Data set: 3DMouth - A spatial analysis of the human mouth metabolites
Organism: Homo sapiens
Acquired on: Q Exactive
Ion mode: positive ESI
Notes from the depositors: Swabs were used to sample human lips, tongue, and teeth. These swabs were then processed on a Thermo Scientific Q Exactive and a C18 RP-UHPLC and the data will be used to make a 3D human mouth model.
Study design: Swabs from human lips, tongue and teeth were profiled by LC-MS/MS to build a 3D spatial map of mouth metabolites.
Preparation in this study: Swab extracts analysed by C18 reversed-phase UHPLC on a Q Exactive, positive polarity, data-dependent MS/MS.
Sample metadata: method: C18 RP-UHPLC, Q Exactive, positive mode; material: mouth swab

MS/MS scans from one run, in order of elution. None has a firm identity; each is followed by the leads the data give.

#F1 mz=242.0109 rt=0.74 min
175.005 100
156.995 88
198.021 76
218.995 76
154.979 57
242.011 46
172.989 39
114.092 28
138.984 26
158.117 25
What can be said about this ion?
Probably not a sample metabolite as such: iron adduct ion, FeC8H12NO4+. Confidence 0.91.

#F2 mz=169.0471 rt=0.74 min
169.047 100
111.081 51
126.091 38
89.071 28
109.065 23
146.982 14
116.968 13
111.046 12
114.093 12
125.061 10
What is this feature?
Ion formula probably C6H10NaO4+. Some main peaks are unassigned, so the spectrum may be mixed.

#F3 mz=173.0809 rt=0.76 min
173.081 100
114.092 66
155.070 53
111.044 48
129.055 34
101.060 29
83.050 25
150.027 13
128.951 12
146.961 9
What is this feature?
Ion formula probably C8H13O4+. Possibly formed in the source. Confidence 0.81.
Annotated peaks: 83.050 C5H7O+ (C3H6O3 lost); 101.060 C5H9O2+ (C3H4O2 lost); 111.044 C6H7O2+ (C2H6O2 lost); 129.055 C6H9O3+ (C2H4O lost)

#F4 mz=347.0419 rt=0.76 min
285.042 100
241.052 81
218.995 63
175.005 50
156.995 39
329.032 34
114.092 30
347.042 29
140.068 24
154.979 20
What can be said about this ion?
Likely metal adduct ion. Confidence 0.59.

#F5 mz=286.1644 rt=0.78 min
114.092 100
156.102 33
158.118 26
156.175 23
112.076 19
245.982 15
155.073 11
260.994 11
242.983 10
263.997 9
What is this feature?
Candidate ion formulas, none certain: C14H24NO5+ 0.55. Under C14H24NO5+: peaks explained: 158.118 C8H16NO2+, 156.175 C10H22N+, 156.102 C8H14NO2+, 114.092 C6H12NO+, 112.076 C6H10NO+. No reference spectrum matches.

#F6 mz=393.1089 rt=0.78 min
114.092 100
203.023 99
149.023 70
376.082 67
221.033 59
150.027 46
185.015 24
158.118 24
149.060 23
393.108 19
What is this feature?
Precursor loses NH3 to 376.082. Candidate ion formulas, none certain: C16H22N2NaO6S+ 0.36; C13H21N4O8S+ 0.31; C17H21N4O3S2+ 0.12. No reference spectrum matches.

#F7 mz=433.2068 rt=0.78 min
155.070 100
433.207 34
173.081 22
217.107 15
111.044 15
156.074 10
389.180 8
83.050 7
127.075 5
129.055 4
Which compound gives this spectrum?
[M+H]+ of C20H32O10; best candidate, uncertain: 1,4,7,14,17,20-hexaoxacyclohexacosane-8,13,21,26-tetrone, O=C1CCCCC(=O)OCCOCCOC(=O)CCCCC(=O)OCCOCCO1. Likely class: Carboxylic acids and derivatives. Confidence 0.67.
Possible structures for C20H32O10 [M+H]+ (probability): 1,4,7,14,17,20-hexaoxacyclohexacosane-8,13,21,26-tetrone, O=C1CCCCC(=O)OCCOCCOC(=O)CCCCC(=O)OCCOCCO1 0.67; something else 0.33
Annotated peaks: 83.050 C5H7O+; 111.044 C6H7O2+; 127.075 C7H11O2+; 129.055 C6H9O3+; 217.107 C10H17O5+; 389.180 C18H29O9+ (C2H4O lost); 433.207 C20H33O10+ precursor

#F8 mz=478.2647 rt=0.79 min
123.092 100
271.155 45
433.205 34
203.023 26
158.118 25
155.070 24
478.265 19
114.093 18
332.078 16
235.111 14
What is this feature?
Precursor loses C2H7N to 433.205. Low-mass fragments fit 114.093 C6H12NO+. No confident formula. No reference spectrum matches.
